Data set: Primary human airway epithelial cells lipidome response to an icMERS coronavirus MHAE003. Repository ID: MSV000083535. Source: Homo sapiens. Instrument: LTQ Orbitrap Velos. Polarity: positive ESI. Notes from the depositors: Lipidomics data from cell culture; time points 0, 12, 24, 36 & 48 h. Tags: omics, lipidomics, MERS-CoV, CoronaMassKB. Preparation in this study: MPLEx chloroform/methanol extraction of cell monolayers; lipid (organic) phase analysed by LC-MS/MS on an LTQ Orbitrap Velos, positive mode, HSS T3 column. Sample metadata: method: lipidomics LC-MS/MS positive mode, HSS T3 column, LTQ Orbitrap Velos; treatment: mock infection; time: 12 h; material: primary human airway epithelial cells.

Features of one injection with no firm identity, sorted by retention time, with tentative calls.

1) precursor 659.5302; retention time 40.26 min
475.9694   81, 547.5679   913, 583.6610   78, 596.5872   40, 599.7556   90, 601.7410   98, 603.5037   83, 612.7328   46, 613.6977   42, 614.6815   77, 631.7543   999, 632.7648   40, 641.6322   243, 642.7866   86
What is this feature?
Likely inorganic or metal-containing ion. This scan alone may not settle the call.

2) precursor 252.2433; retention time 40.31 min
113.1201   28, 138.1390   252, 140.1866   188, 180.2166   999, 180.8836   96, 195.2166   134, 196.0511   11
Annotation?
Composition C15H30N3+; not identified further. This scan alone may not settle the call. Much of the strong signal is not assigned to this ion.

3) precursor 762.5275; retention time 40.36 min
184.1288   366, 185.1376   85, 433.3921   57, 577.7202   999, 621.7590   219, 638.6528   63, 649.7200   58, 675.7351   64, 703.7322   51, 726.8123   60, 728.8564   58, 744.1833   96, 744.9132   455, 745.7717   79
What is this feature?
Ion formula probably C40H77NO10P+. This scan alone may not settle the call. Much of the strong signal is not assigned to this ion.

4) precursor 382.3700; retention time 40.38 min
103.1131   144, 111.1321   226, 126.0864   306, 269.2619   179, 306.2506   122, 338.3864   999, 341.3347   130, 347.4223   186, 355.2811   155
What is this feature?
Ion formula probably C24H48NO2+. This scan alone may not settle the call. Much of the strong signal is not assigned to this ion.

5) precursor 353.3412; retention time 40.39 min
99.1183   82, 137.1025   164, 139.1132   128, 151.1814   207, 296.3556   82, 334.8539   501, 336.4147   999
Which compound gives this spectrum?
Composition C23H45O2+; not identified further. This scan alone may not settle the call. Much of the strong signal is not assigned to this ion.

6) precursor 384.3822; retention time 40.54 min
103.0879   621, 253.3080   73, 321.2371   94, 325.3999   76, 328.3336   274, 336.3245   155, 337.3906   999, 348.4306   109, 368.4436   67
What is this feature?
Ion formula probably C24H50NO2+. Much of the strong signal is not assigned to this ion.

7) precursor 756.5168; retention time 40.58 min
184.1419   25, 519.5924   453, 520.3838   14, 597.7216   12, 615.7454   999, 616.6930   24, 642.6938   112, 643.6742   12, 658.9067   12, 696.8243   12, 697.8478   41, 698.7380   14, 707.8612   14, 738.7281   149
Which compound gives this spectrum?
Composition C41H75NO9P+; not identified further. This scan alone may not settle the call. Much of the strong signal is not assigned to this ion.

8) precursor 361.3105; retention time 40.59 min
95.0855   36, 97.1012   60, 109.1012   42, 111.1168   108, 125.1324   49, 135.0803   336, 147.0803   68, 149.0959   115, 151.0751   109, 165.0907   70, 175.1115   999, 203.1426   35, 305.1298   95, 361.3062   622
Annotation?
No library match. Formula candidates: C24H41O2+ (95% of fragment height). If C24H41O2+: fragment formulas: 175.1115 C12H15O+, 165.0907 C10H13O2+, 151.0751 C9H11O2+, 149.0959 C10H13O+, 147.0803 C10H11O+, 135.0803 C9H11O+, 125.1324 C9H17+, 111.1168 C8H15+, 109.1012 C8H13+, 97.1012 C7H13+.

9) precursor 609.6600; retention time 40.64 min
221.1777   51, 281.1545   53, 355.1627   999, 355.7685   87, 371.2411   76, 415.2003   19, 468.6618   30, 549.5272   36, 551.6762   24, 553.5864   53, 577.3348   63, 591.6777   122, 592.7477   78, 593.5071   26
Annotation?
Likely siloxane background ion. This scan alone may not settle the call.

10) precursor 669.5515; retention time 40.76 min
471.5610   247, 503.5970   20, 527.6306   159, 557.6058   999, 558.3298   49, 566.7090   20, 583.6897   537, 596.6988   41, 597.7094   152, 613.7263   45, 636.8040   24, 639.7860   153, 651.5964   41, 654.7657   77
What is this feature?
Likely inorganic or metal-containing ion. This scan alone may not settle the call.

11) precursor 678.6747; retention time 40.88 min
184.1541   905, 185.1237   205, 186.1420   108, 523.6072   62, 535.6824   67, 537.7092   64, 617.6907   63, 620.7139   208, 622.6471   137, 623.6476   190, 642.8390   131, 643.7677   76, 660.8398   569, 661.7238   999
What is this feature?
Ion formula probably C44H88NO3+. This scan alone may not settle the call. Much of the strong signal is not assigned to this ion.

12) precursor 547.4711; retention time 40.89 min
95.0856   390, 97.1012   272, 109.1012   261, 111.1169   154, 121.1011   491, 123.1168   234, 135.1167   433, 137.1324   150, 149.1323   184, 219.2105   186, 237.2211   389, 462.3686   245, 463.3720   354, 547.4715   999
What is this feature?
Ion C35H63O4+, likely [M+H-H2O]+ of C35H64O5; structure open.
Annotated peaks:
  m/z 95.0856 C7H11+
  m/z 97.1012 C7H13+
  m/z 109.1012 C8H13+
  m/z 111.1169 C8H15+
  m/z 121.1011 C9H13+
  m/z 123.1168 C9H15+
  m/z 135.1167 C10H15+
  m/z 137.1324 C10H17+
  m/z 149.1323 C11H17+
  m/z 219.2105 C16H27+
  m/z 237.2211 C16H29O+
  m/z 462.3686 C29H50O4+•
  m/z 547.4715 precursor

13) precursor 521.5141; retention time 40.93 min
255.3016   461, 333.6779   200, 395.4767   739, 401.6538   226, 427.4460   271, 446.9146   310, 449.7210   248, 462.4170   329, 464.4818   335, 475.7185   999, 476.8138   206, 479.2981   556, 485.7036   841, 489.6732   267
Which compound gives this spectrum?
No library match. No formula scored well.

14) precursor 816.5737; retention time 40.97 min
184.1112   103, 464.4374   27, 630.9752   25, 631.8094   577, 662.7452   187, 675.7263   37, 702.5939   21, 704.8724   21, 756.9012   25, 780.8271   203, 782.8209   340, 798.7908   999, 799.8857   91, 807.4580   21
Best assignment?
Ion formula probably C44H83NO10P+. This scan alone may not settle the call. Much of the strong signal is not assigned to this ion.

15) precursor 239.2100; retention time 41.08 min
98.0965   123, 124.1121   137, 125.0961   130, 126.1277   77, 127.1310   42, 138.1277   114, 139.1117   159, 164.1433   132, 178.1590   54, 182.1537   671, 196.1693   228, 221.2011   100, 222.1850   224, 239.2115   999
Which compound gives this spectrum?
Ion C14H27N2O+, likely [M+H]+ of C14H26N2O; structure open.
Annotated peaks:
  m/z 98.0965 C6H12N+
  m/z 124.1121 C8H14N+
  m/z 125.0961 C8H13O+
  m/z 126.1277 C8H16N+
  m/z 138.1277 C9H16N+
  m/z 139.1117 C9H15O+
  m/z 164.1433 C11H18N+ (C3H9NO lost)
  m/z 178.1590 C12H20N+ (C2H7NO lost)
  m/z 182.1537 C11H20NO+ (C3H7N lost)
  m/z 196.1693 C12H22NO+ (C2H5N lost)
  m/z 221.2011 C14H25N2+ (H2O lost)
  m/z 222.1850 C14H24NO+ (NH3 lost)
  m/z 239.2115 precursor

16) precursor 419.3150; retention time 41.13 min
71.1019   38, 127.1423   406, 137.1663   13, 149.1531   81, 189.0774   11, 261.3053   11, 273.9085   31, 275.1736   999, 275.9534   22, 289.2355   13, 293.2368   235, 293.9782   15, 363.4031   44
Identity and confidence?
Composition C26H43O4+; not identified further. This scan alone may not settle the call. Much of the strong signal is not assigned to this ion.

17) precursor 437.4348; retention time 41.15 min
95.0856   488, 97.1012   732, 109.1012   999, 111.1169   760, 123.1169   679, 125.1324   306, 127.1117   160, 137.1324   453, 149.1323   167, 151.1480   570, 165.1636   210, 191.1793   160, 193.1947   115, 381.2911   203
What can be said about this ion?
Ion C29H57O2+, likely [M+H]+ of C29H56O2; structure open.
Annotated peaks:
  m/z 95.0856 C7H11+
  m/z 97.1012 C7H13+
  m/z 109.1012 C8H13+
  m/z 111.1169 C8H15+
  m/z 123.1169 C9H15+
  m/z 125.1324 C9H17+
  m/z 127.1117 C8H15O+
  m/z 137.1324 C10H17+
  m/z 149.1323 C11H17+
  m/z 151.1480 C11H19+
  m/z 165.1636 C12H21+
  m/z 191.1793 C14H23+
  m/z 193.1947 C14H25+

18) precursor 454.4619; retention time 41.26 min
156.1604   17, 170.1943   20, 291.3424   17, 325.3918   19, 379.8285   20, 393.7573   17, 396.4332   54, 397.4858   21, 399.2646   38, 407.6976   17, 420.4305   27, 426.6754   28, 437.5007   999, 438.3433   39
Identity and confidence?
Ion formula probably C29H60NO2+. Another ion of the same compound would help confirm this. Much of the strong signal is not assigned to this ion.

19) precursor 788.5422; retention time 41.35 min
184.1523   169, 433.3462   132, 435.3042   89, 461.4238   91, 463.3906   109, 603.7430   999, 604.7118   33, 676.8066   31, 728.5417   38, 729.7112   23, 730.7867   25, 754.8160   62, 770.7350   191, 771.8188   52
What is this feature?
Ion formula probably C42H79NO10P+. Much of the strong signal is not assigned to this ion.

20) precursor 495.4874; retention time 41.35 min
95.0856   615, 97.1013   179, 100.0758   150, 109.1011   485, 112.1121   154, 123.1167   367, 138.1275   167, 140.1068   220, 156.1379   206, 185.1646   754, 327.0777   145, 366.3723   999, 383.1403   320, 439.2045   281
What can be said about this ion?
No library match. Formula candidates: C31H63N2O2+ (81% of fragment height). Small ions: 138.1275 C9H16N+, 123.1167 C9H15+, 112.1121 C7H14N+, 109.1011 C8H13+, 97.1013 C7H13+, 95.0856 C7H11+.

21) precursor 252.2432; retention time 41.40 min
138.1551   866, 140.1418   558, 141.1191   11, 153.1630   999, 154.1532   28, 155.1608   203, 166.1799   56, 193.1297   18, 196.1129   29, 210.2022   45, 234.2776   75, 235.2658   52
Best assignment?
Composition C15H30N3+; not identified further. This scan alone may not settle the call. Much of the strong signal is not assigned to this ion.

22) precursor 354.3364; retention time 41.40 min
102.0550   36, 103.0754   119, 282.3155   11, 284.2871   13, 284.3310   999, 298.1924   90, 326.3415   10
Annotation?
Ion C22H44NO2+, likely [M+H]+ of C22H43NO2; structure open.
Annotated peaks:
  m/z 103.0754 C5H11O2+
  m/z 284.3310 C19H42N+ (C3H2O2 lost)

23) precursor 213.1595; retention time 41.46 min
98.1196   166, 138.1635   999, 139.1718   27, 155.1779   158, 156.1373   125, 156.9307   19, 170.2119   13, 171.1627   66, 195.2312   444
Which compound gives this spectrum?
Ion formula probably C11H21N2O2+. Much of the strong signal is not assigned to this ion.

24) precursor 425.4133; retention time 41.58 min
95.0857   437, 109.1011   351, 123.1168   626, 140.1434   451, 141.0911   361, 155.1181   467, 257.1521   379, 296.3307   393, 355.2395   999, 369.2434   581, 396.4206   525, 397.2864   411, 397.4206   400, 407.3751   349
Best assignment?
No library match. No formula scored well. Neutral losses: CO to 397.4206. Small ions: 140.1434 C9H18N+, 123.1168 C9H15+, 109.1011 C8H13+, 95.0857 C7H11+.

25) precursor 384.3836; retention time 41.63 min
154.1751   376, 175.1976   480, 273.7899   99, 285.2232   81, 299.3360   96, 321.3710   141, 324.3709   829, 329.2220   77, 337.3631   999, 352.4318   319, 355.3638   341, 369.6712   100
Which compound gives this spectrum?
Ion formula probably C24H50NO2+. Much of the strong signal is not assigned to this ion.

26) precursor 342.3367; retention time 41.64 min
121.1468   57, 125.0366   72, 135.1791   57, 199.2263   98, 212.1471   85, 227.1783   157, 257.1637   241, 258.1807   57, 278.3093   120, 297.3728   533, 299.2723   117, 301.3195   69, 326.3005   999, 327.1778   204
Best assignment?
Ion formula probably C21H44NO2+. This scan alone may not settle the call. Much of the strong signal is not assigned to this ion.

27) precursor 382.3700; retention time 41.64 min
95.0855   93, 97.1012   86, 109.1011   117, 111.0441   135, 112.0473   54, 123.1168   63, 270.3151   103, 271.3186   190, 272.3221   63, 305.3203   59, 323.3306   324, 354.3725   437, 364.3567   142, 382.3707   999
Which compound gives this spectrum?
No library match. No formula scored well. Small ions: 123.1168 C9H15+, 109.1011 C8H13+, 97.1012 C7H13+, 95.0855 C7H11+.

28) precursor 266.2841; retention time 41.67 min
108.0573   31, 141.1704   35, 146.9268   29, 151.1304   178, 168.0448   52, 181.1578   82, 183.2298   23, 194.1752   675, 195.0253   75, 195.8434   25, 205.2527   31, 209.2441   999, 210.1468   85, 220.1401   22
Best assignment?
Ion formula probably C18H36N+. This scan alone may not settle the call. Much of the strong signal is not assigned to this ion.

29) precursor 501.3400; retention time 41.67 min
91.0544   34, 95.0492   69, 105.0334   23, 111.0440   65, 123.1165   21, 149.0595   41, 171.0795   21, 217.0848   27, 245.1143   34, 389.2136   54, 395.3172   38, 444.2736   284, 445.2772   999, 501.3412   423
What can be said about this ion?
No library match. Formula candidates: C27H49O8+ (88% of fragment height). Neutral losses: C4H8 to 445.2772.
